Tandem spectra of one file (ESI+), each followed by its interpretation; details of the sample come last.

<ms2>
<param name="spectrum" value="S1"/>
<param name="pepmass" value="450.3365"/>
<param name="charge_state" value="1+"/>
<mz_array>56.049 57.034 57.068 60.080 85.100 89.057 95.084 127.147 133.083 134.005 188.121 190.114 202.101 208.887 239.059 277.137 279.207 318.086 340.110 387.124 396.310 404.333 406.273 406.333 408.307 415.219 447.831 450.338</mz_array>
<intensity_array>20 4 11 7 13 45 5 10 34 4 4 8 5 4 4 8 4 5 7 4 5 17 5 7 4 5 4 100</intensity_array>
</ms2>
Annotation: Precursor loses CH2O2 to 404.333. Small ions: 127.147 C9H19+, 85.100 C6H13+, 60.080 C3H10N+, 57.034 C3H5O+, 56.049 C3H6N+. No formula scored well. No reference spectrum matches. RT 134 s.

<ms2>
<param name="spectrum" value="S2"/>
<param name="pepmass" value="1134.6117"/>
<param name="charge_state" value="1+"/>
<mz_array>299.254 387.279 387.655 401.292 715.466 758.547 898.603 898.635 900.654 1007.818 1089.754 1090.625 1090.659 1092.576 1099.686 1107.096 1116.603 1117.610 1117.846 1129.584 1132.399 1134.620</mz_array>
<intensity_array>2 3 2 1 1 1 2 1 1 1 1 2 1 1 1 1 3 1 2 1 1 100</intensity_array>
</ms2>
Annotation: Precursor loses H2O to 1116.603, CO2 to 1090.625. No formula scored well. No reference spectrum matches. RT 157 s.

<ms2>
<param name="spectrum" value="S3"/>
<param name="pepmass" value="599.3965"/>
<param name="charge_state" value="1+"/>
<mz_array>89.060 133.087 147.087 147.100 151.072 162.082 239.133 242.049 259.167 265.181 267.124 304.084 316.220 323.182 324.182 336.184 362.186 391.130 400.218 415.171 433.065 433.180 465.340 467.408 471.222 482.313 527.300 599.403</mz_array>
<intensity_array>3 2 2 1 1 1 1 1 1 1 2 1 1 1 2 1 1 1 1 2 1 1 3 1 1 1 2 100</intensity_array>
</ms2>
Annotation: Small ions: 89.060 C4H9O2+. Often a marker: 89.060 (polyethylene glycol unit); isomers are possible. No formula scored well. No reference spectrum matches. RT 168 s.

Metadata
Organism or sample type: Antarctic bacteria
MS platform: Agilent QTOF
Preparation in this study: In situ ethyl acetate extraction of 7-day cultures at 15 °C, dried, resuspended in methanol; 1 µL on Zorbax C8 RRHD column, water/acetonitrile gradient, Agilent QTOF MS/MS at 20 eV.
Treatment: untreated control
Medium: R2YE
Title: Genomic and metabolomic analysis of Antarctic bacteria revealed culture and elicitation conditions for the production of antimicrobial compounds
